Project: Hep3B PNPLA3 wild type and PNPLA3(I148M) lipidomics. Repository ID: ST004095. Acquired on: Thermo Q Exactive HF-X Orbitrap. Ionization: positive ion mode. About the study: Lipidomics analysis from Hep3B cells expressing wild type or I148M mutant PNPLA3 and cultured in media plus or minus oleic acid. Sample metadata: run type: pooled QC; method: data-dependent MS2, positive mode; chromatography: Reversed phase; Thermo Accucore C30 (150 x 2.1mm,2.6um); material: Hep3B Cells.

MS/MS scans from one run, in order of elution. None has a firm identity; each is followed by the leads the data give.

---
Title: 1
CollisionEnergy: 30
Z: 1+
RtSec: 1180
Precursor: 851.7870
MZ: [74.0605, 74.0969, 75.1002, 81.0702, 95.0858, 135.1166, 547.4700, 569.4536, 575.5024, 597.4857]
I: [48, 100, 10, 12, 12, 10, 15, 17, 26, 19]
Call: Formula: undetermined. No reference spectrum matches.

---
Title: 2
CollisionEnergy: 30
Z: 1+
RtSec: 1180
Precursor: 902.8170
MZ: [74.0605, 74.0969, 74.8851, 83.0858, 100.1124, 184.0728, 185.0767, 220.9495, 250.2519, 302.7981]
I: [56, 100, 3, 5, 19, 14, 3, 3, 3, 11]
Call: Formula: undetermined. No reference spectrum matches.

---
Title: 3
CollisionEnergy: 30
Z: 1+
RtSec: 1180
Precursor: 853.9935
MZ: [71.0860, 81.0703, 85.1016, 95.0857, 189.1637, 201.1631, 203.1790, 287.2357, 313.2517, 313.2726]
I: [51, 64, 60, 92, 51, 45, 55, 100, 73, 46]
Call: Formula: undetermined. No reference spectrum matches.

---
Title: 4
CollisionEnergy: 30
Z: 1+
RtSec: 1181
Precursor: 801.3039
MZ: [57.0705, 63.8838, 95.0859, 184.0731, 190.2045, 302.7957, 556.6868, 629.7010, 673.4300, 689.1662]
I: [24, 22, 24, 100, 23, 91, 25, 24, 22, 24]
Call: Formula: undetermined. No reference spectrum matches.

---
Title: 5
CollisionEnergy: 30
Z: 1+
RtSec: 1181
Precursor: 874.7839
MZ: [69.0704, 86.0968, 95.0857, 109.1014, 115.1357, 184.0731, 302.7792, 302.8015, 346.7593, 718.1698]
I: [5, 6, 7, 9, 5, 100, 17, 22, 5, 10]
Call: Formula: undetermined. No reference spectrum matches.

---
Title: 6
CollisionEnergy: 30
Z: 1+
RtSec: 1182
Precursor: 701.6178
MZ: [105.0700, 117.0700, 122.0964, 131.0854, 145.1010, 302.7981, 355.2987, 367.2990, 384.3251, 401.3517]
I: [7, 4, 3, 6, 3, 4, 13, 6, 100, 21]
label: ["C8H9+", null, null, "C10H11+", null, null, null, null, null, null]
Call: Best ion formula, uncertain: C44H81N2O4+. Likely class: Fatty Acyls. Estimated probability 0.67.
Possible structures for C44H80N2O4 [M+H]+ (probability): CCCCCCC(O)CCCCCCCCCCC(=O)NCc1cccc(CNC(=O)CCCCCCCCCCC(O)CCCCCC)c1, p=0.50 | not listed, p=0.50

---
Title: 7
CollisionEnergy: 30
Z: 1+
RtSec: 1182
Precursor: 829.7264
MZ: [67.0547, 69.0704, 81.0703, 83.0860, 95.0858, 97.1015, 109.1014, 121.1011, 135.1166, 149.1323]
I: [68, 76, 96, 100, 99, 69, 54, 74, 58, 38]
label: ["C5H7+", "C5H9+", "C6H9+", "C6H11+", "C7H11+", "C7H13+", "C8H13+", "C9H13+", "C10H15+", "C11H17+"]
Call: Ion C53H97O6+, likely [M+H]+ of C53H96O6; structure open. Estimated probability 0.79. The spectrum may be mixed.

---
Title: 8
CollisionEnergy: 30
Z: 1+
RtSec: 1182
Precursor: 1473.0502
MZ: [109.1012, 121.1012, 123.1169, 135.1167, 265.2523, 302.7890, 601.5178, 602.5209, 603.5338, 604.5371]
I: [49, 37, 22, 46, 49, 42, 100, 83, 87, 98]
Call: Best ion formula, uncertain: C81H152NO17P2+. Some main peaks are unassigned, so the spectrum may be mixed.

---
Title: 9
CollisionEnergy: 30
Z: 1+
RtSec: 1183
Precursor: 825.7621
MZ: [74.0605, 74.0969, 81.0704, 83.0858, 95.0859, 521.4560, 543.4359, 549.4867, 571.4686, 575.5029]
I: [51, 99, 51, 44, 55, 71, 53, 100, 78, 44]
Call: Formula: undetermined. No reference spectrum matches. The spectrum may be mixed.

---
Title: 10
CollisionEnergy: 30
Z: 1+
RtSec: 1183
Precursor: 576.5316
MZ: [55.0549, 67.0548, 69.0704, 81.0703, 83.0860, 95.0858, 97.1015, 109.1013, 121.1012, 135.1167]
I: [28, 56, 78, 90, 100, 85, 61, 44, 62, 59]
label: ["C4H7+", "C5H7+", "C5H9+", "C6H9+", "C6H11+", "C7H11+", "C7H13+", "C8H13+", "C9H13+", "C10H15+"]
Call: Best ion formula, uncertain: C37H70NO3+. Estimated probability 0.64. The spectrum may be mixed.
Possible structures for C37H66O3 [M+NH4]+ (probability): heptatriaconta-9,28-diene-18,19,20-trione, CCCCCCCCC=CCCCCCCCC(=O)C(=O)C(=O)CCCCCCCC=CCCCCCCCC, p=0.04 | Epomusenin A, CCCCCCCCCCCCC=CCCC1OC1CCCCCCCCCCCCCCC1=CC(C)OC1=O, p=0.03 | CCC=CCC=CCC=CCCCCCCCCOC(=O)OCCCCCCCCC=CCCCCCCCC, p=0.03 | not listed, p=0.90

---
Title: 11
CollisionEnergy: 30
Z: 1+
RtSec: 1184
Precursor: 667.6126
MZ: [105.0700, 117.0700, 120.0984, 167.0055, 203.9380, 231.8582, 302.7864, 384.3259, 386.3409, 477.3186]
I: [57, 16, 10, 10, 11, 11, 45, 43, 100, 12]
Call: Best ion formula, uncertain: C44H79N2O2+.

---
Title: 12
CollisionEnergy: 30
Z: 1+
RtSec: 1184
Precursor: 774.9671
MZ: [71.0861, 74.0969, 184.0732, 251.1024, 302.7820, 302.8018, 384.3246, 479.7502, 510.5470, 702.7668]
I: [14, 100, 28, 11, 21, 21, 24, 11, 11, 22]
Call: Formula: undetermined. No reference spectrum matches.

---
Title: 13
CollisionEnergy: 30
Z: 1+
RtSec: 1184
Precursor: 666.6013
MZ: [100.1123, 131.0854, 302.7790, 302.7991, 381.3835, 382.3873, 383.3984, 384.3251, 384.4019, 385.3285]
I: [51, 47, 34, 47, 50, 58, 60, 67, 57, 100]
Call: Formula: undetermined. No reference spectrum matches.

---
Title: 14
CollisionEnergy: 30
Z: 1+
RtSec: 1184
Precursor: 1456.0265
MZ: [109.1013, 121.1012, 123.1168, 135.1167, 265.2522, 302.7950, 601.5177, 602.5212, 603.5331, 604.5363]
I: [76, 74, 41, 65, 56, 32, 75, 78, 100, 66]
label: ["C8H13+", "C9H13+", "C9H15+", "C10H15+", "C18H33O+", null, null, null, null, null]
Call: Best ion formula, uncertain: C81H149O17P2+. This ion alone may not settle the call. Estimated probability 0.71.

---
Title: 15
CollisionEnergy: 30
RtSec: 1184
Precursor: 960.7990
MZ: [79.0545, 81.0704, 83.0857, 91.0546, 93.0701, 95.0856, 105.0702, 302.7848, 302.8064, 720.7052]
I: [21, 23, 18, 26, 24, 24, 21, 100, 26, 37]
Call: Formula: undetermined. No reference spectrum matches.

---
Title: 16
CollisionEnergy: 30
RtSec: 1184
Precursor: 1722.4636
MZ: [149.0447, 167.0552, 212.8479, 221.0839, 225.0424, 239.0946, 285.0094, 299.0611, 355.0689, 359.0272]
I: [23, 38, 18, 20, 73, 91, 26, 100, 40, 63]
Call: Reads as siloxane background ion. Estimated probability 0.95.

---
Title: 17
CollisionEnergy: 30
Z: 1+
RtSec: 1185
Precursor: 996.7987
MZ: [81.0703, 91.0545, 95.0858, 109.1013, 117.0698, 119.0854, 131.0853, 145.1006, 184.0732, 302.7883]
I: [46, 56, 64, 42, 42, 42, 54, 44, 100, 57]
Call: Formula: undetermined. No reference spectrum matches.

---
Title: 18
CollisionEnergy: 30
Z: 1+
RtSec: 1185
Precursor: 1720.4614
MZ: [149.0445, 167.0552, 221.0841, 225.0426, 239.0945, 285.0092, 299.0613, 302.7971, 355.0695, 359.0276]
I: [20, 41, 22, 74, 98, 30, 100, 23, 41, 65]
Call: Reads as siloxane background ion. Estimated probability 0.95.

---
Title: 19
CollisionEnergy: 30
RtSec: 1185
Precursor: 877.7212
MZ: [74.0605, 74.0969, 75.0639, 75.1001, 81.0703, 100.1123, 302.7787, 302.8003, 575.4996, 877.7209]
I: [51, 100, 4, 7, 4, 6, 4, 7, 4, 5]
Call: Formula: undetermined. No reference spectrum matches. The spectrum may be mixed.

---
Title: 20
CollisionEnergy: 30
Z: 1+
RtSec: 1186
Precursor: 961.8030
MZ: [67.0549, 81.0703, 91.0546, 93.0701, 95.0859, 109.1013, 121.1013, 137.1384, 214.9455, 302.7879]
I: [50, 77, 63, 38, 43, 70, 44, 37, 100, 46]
label: ["C5H7+", "C6H9+", "C7H7+", "C7H9+", "C7H11+", "C8H13+", "C9H13+", null, null, null]
Call: Best ion formula, uncertain: C57H110NaO9+. Estimated probability 0.67.

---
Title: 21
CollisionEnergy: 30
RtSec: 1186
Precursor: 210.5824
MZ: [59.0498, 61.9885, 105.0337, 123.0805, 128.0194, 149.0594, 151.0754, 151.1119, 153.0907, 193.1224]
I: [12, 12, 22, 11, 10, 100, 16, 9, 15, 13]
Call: Formula: undetermined. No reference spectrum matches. The spectrum may be mixed.

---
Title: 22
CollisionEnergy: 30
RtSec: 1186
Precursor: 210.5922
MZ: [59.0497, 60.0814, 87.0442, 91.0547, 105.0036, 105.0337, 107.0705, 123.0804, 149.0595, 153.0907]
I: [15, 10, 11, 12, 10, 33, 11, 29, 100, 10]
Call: Formula: undetermined. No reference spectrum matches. The spectrum may be mixed.

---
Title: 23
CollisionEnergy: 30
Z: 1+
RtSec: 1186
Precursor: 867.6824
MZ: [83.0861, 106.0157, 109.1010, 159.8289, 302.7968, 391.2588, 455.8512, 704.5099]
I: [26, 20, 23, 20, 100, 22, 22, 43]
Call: Best ion formula, uncertain: C53H96KO6+. This ion alone may not settle the call. Some main peaks are unassigned, so the spectrum may be mixed.

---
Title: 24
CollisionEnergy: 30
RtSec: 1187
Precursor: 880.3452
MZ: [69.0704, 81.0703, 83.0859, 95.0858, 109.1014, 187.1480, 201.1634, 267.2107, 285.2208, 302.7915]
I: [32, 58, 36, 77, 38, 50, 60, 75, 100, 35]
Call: Formula: undetermined. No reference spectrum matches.

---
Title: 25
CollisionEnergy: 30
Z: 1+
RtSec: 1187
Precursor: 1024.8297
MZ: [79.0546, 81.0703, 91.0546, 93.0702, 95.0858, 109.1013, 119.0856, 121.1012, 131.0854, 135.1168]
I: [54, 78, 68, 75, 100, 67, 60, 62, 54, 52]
label: ["C6H7+", "C6H9+", "C7H7+", "C7H9+", "C7H11+", "C8H13+", "C9H11+", "C9H13+", "C10H11+", "C10H15+"]
Call: Best ion formula, uncertain: C67H110NO6+.

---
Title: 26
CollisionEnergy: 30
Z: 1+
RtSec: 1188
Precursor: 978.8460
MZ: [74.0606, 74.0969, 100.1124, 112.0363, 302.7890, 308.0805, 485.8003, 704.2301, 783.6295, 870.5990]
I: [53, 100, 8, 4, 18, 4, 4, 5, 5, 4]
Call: Formula: undetermined. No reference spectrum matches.

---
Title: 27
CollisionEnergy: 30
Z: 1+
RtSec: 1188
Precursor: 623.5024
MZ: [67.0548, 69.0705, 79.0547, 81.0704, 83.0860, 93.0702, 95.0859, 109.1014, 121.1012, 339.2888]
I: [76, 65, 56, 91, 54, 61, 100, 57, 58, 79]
label: ["C5H7+", "C5H9+", "C6H7+", "C6H9+", "C6H11+", "C7H9+", "C7H11+", "C8H13+", "C9H13+", null]
Call: Best ion formula, uncertain: C39H68NaO4+. This ion alone may not settle the call. Estimated probability 0.88.

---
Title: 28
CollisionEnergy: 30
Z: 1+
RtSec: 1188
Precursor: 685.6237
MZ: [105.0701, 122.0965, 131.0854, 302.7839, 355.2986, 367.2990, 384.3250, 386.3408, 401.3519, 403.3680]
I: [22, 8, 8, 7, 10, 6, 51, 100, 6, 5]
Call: Best ion formula, uncertain: C44H81N2O3+.

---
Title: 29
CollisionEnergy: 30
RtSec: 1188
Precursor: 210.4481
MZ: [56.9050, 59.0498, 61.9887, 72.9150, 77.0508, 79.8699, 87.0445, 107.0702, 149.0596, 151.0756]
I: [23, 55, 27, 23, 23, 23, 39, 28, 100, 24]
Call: Formula: undetermined. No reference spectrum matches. The spectrum may be mixed.

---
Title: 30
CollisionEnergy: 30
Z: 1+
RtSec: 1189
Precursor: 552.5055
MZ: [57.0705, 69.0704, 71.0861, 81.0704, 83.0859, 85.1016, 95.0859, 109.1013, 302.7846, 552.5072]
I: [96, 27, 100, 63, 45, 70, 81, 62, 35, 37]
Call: Formula: undetermined. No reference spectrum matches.

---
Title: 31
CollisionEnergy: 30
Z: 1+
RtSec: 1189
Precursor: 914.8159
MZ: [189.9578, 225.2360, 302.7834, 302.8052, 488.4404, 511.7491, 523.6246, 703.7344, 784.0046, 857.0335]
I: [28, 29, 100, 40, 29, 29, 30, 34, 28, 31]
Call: Best ion formula, uncertain: C58H108NO6+. Some main peaks are unassigned, so the spectrum may be mixed.

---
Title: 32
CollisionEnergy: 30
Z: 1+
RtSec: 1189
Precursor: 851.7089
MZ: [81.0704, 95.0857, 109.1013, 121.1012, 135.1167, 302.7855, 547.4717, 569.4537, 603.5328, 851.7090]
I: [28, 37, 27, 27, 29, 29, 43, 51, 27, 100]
label: ["C6H9+", "C7H11+", "C8H13+", "C9H13+", "C10H15+", null, null, "C35H62NaO4+", "C37H72NaO4+", "C53H96NaO6+ precursor"]
Call: Ion C53H96NaO6+, likely [M+Na]+ of C53H96O6; structure open. Likely class: Glycerolipids. Estimated probability 0.87.

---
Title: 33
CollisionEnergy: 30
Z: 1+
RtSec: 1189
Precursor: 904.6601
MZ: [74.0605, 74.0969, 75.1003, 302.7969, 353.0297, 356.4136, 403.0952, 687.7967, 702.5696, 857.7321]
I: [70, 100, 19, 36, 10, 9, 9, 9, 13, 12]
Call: Formula: undetermined. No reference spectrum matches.

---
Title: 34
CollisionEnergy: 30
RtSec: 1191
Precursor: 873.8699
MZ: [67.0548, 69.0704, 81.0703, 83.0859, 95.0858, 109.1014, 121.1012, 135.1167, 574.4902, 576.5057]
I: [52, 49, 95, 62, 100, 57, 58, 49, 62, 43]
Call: Formula: undetermined. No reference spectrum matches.
